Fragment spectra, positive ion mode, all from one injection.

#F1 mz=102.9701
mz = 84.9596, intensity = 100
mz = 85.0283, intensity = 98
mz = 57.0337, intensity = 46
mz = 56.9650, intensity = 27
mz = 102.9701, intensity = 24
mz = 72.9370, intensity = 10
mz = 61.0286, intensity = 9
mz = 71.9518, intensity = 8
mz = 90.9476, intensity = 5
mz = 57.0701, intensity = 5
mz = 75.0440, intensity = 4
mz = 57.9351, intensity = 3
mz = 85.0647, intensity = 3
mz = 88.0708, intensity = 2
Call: Reads as inorganic or metal-containing ion. RT = 2.1 min

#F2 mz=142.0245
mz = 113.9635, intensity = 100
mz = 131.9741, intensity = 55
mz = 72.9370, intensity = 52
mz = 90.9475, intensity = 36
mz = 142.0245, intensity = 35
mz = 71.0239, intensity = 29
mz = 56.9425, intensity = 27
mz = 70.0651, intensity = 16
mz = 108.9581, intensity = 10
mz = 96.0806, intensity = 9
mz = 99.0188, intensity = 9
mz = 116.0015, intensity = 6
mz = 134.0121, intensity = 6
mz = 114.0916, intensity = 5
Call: Reads as inorganic or metal-containing ion. RT = 2.1 min

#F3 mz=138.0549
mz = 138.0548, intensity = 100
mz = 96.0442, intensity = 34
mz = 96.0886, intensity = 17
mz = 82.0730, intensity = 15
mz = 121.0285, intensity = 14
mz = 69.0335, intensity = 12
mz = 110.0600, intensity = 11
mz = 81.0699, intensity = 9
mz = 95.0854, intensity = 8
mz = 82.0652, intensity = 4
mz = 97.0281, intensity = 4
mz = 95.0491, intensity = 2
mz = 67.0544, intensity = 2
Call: Ion formula C7H8NO2+; adduct and structure open. A better scan would help confirm this. RT = 2.1 min.
Peaks: 138.0548 = C7H8NO2+ precursor; 121.0285 = C7H5O2+ (NH3 lost); 110.0600 = C6H8NO+ (CO lost); 97.0281 = C5H5O2+ (C2H3N lost); 96.0442 = C5H6NO+ (C2H2O lost); 95.0491 = C6H7O+ (HNCO lost); 82.0652 = C5H8N+ (C2O2 lost); 69.0335 = C4H5O+ (C3H3NO lost); 67.0544 = C5H7+ (C2HNO2 lost)

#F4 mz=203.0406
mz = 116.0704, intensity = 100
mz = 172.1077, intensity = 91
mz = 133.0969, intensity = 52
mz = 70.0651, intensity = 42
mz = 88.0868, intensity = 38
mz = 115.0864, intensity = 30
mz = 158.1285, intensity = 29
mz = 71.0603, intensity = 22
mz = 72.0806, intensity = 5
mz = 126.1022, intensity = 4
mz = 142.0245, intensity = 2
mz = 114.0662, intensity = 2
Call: Ion formula probably C5H7N4O5+. This ion alone may not settle the call. Some main peaks are unassigned, so the spectrum may be mixed. RT = 2.1 min

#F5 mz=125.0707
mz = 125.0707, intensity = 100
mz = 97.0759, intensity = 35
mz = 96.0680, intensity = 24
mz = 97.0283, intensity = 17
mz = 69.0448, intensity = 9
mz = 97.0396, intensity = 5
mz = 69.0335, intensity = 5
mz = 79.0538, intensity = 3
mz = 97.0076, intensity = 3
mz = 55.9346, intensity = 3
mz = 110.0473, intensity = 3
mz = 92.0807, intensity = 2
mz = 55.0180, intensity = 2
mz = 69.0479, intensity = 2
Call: C6H9N2O+; most likely C6H8N2O as [M+H]+. No structure assigned. RT = 2.1 min.
Possible structures for C6H8N2O [M+H]+ (probability): 2-(3-methylimidazol-4-yl)acetaldehyde, Cn1cncc1CC=O: 7%; Cn1cnc(CC=O)c1: 3%; other: 90%
Peaks: 125.0707 = C6H9N2O+ precursor; 97.0759 = C5H9N2+ (CO lost); 97.0396 = C4H5N2O+ (C2H4 lost); 69.0448 = C3H5N2+ (C3H4O lost); 69.0335 = C4H5O+ (C2H4N2 lost); 55.0180 = C3H3O+ (C3H6N2 lost)

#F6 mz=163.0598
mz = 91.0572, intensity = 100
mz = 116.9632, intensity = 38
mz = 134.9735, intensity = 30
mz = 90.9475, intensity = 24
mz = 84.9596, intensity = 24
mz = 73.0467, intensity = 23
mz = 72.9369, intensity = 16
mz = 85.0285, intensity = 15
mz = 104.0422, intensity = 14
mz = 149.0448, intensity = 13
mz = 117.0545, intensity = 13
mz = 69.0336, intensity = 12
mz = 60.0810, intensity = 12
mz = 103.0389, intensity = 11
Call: Ion formula probably C6H11O5+. Some main peaks are unassigned, so the spectrum may be mixed. RT = 2.1 min

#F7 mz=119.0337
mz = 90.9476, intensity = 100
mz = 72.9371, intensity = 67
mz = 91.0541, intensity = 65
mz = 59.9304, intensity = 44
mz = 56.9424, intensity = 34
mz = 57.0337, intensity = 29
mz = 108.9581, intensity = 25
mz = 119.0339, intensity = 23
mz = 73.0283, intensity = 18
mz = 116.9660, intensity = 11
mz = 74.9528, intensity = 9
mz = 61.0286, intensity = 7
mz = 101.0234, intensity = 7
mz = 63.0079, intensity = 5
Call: C4H7O4+; most likely C4H6O4 as [M+H]+. No structure assigned. Some main peaks are unassigned, so the spectrum may be mixed. RT = 2.1 min

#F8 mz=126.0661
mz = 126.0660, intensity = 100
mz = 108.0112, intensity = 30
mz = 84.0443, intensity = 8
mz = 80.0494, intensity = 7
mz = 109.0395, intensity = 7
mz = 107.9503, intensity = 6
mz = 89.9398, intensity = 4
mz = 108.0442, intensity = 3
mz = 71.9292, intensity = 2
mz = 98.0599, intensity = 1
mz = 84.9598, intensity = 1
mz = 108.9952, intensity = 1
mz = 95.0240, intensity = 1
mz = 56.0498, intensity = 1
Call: C5H8N3O+; most likely C5H7N3O as [M+H]+. No structure assigned. RT = 2.1 min

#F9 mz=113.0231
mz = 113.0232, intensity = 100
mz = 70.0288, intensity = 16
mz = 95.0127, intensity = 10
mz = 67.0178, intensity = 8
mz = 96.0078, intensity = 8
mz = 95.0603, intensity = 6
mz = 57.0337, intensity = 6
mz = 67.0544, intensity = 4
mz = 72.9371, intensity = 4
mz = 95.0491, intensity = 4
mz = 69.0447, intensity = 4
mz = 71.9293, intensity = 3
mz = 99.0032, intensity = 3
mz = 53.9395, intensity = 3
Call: Mass differences fit H2O to 95.0127, CH2O2 to 67.0178. Fragments with one fitting formula: 95.0127 C5H3O2+, 67.0178 C4H3O+, 57.0337 C3H5O+. No formula scored well. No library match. RT = 2.2 min

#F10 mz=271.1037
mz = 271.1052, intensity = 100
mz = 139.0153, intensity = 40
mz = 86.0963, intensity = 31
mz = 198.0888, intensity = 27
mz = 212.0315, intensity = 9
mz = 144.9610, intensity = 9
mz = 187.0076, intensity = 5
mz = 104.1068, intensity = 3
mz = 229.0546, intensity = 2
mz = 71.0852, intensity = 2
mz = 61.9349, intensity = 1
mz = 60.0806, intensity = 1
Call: Mass differences fit C3H9N to 212.0315. Fragments with one fitting formula: 104.1068 C5H14NO+, 86.0963 C5H12N+. Often a marker: 86.0963 (leucine or isoleucine immonium); isomers are possible. No formula scored well. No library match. RT = 2.2 min

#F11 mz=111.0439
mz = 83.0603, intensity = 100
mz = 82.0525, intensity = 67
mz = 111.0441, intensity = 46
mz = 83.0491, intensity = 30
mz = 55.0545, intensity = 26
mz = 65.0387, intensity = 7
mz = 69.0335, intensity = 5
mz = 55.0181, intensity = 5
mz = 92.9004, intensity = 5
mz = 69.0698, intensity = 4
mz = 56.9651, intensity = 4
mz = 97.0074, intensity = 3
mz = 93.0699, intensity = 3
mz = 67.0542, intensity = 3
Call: Ion formula probably C6H7O2+. RT = 2.2 min

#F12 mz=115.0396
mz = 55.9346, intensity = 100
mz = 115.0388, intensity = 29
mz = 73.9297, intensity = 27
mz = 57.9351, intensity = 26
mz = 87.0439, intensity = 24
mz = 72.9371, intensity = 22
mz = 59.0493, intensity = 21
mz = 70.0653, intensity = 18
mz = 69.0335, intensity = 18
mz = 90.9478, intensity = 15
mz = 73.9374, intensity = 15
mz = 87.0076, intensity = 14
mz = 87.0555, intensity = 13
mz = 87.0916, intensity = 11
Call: Mass differences fit CO to 87.0439, C2H4 to 87.0076, CH2O2 to 69.0335. Fragments with one fitting formula: 87.0439 C4H7O2+, 87.0076 C3H3O3+, 69.0335 C4H5O+, 59.0493 C3H7O+. No formula scored well. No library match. RT = 2.2 min

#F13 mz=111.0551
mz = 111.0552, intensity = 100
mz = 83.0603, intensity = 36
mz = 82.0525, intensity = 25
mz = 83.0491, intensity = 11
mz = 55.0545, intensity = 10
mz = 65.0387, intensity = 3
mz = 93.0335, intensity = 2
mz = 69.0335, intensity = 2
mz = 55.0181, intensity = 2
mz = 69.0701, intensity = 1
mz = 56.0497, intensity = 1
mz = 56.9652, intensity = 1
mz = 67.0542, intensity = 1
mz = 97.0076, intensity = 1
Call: [M+H]+ of C5H6N2O, probably Imidazole-4-acetaldehyde, O=CCc1c[nH]cn1. Likely class: Azoles. RT = 2.2 min.
Possible structures for C5H6N2O [M+H]+ (probability): Imidazole-4-acetaldehyde, O=CCc1c[nH]cn1: 71%; 1,2-dihydropyrazine-2-carbaldehyde, O=CC1C=NC=CN1: 4%; other: 25%
Peaks: 111.0552 = C5H7N2O+ precursor; 83.0603 = C4H7N2+ (CO lost); 69.0335 = C4H5O+ (CH2N2 lost); 55.0545 = C4H7+ (CN2O lost); 55.0181 = C3H3O+ (C2H4N2 lost)

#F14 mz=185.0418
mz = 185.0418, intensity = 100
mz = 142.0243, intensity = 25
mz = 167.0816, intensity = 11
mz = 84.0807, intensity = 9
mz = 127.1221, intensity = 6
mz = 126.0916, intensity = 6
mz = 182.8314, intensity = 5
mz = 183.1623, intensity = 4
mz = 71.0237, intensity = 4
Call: No formula scored well. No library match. RT = 2.2 min

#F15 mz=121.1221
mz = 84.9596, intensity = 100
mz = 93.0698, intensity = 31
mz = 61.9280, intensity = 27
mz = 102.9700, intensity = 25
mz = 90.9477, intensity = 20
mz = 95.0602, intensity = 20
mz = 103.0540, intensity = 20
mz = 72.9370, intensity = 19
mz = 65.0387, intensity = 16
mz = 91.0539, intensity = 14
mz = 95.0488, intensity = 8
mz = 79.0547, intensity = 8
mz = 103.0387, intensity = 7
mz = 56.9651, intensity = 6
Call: Ion formula C6H17O2+; adduct and structure open. This ion alone may not settle the call. Some main peaks are unassigned, so the spectrum may be mixed. RT = 2.2 min

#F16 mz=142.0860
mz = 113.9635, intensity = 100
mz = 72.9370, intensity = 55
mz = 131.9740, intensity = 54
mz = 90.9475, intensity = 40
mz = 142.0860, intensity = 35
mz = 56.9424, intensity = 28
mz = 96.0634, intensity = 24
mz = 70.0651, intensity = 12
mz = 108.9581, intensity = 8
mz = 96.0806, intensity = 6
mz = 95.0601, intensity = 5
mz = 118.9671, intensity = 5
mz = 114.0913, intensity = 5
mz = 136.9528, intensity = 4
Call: Ion formula probably C7H12NO2+. Some main peaks are unassigned, so the spectrum may be mixed. RT = 2.2 min

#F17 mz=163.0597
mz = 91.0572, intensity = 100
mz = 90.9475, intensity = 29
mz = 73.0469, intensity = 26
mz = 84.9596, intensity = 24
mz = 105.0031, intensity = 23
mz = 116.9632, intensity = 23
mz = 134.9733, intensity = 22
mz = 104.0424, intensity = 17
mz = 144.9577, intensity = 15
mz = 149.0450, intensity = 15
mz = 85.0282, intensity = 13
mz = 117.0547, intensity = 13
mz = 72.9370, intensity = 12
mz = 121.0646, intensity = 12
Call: Ion formula probably C6H11O5+. Some main peaks are unassigned, so the spectrum may be mixed. RT = 2.2 min

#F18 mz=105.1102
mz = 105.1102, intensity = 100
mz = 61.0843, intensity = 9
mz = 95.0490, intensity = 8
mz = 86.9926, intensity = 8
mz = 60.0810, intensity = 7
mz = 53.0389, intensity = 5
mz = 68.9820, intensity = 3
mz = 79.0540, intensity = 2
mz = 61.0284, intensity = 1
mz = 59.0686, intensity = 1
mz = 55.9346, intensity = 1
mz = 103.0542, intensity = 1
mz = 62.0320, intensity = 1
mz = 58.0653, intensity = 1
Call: Ion formula C5H14NO+; adduct and structure open. The selected precursor is its M+1 isotope peak. RT = 2.2 min

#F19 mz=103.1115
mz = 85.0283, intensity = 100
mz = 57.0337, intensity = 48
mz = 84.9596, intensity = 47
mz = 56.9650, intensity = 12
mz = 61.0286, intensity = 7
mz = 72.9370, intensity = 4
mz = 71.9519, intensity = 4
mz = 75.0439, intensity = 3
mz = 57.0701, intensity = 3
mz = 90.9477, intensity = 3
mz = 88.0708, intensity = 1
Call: C6H15O+; most likely C6H14O as [M+H]+. No structure assigned. Some main peaks are unassigned, so the spectrum may be mixed. RT = 2.2 min

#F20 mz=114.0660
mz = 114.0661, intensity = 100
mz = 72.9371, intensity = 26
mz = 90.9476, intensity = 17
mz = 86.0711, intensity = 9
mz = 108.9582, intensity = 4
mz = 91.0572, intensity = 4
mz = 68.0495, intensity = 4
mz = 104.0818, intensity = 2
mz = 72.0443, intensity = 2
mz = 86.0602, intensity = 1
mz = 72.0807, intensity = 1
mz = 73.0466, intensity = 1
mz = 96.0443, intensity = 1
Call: Ion formula C4H8N3O+; adduct and structure open. A better scan would help confirm this. RT = 2.3 min

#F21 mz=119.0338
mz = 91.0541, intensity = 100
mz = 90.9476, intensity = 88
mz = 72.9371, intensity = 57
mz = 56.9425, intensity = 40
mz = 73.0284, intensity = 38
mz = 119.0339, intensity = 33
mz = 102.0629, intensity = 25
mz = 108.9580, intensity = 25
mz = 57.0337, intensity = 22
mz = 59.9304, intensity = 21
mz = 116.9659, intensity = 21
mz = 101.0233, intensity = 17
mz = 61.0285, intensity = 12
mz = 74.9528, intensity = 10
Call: C4H7O4+; most likely C4H6O4 as [M+H]+. No structure assigned. Some main peaks are unassigned, so the spectrum may be mixed. RT = 2.3 min

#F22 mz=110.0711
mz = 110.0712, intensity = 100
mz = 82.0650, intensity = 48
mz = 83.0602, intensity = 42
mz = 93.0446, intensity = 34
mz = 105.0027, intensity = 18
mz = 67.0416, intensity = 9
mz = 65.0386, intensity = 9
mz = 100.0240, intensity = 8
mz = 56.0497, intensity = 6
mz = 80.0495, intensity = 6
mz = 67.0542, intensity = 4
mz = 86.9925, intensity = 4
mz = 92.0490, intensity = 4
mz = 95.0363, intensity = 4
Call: Ion formula C5H8N3+; adduct and structure open. RT = 2.3 min.
Peaks: 110.0712 = C5H8N3+ precursor; 93.0446 = C5H5N2+ (NH3 lost); 83.0602 = C4H7N2+ (HCN lost); 56.0497 = C3H6N+ (C2H2N2 lost)

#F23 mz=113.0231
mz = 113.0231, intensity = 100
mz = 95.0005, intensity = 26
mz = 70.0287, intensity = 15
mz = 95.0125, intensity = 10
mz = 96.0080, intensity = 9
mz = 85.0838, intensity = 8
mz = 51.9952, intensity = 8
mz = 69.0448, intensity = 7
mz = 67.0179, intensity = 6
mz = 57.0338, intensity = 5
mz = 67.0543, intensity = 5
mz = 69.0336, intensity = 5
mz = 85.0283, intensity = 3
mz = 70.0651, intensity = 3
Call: Mass differences fit H2O to 95.0125, CO to 85.0283, CO2 to 69.0336, CH2O2 to 67.0179. Fragments with one fitting formula: 95.0125 C5H3O2+, 85.0283 C4H5O2+, 69.0336 C4H5O+, 67.0179 C4H3O+, 57.0338 C3H5O+. No formula scored well. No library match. RT = 2.3 min

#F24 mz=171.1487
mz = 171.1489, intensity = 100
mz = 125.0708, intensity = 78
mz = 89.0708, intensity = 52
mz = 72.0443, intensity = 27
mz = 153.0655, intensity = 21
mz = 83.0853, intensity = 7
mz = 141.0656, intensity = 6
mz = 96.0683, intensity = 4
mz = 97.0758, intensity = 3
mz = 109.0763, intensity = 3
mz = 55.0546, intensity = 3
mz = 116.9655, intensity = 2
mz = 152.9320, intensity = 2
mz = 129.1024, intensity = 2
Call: C9H19N2O+; most likely C9H18N2O as [M+H]+. No structure assigned. RT = 2.3 min

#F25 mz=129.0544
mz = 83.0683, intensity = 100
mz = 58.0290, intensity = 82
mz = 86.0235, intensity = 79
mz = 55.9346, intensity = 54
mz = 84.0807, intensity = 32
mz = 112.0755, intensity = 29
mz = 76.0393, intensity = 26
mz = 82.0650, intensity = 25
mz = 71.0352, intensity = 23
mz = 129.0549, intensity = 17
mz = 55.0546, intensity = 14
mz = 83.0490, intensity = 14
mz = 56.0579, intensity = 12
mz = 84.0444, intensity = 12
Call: Mass differences fit CH2O2 to 83.0490, C2H2O3 to 55.0546. Fragments with one fitting formula: 86.0235 C3H4NO2+, 84.0444 C4H6NO+, 83.0490 C5H7O+, 58.0290 C2H4NO+, 55.0546 C4H7+. No formula scored well. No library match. RT = 2.3 min

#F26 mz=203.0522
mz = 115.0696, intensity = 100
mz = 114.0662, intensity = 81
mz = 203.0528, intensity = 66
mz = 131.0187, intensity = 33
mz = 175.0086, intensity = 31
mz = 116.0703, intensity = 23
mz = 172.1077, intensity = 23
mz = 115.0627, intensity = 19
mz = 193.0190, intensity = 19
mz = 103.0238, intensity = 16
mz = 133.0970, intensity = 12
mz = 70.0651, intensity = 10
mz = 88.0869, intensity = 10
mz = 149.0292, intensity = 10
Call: Ion formula probably C6H12NaO6+. A better scan would help confirm this. RT = 2.3 min

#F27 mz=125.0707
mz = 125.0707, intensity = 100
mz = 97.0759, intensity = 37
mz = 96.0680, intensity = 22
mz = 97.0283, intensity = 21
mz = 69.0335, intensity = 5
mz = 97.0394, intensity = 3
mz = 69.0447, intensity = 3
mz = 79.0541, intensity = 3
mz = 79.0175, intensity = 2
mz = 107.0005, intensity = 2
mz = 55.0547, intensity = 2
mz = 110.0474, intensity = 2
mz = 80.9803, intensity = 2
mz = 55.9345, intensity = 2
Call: C6H9N2O+; most likely C6H8N2O as [M+H]+. No structure assigned. RT = 2.3 min.
Possible structures for C6H8N2O [M+H]+ (probability): 2-(3-methylimidazol-4-yl)acetaldehyde, Cn1cncc1CC=O: 7%; Cn1cnc(CC=O)c1: 3%; other: 90%
Peaks: 125.0707 = C6H9N2O+ precursor; 97.0759 = C5H9N2+ (CO lost); 97.0394 = C4H5N2O+ (C2H4 lost); 79.0175 = C5H3O+ (CH6N2 lost); 69.0447 = C3H5N2+ (C3H4O lost); 69.0335 = C4H5O+ (C2H4N2 lost); 55.0547 = C4H7+ (C2H2N2O lost)

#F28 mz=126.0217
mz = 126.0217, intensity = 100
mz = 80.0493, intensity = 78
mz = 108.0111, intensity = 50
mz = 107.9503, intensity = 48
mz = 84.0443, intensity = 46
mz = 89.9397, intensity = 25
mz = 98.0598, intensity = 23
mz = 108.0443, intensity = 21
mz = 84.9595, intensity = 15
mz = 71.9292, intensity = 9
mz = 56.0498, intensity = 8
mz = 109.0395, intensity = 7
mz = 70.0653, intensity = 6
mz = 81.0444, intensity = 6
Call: Ion formula C2H8NO3S+; adduct and structure open. RT = 2.3 min

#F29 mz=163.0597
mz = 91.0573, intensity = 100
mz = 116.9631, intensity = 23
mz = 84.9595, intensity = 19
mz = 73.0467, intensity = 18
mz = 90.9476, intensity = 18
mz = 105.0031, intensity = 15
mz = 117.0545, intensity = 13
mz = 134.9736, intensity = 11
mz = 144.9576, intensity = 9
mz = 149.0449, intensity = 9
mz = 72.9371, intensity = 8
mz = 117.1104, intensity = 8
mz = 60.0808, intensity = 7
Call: Ion formula probably C6H11O5+. Some main peaks are unassigned, so the spectrum may be mixed. RT = 2.4 min

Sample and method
Organism: Homo sapiens
Preparation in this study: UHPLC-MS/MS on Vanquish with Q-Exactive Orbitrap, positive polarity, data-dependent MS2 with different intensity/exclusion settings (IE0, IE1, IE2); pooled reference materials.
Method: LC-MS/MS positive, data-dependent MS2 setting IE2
Material: cord serum
Project: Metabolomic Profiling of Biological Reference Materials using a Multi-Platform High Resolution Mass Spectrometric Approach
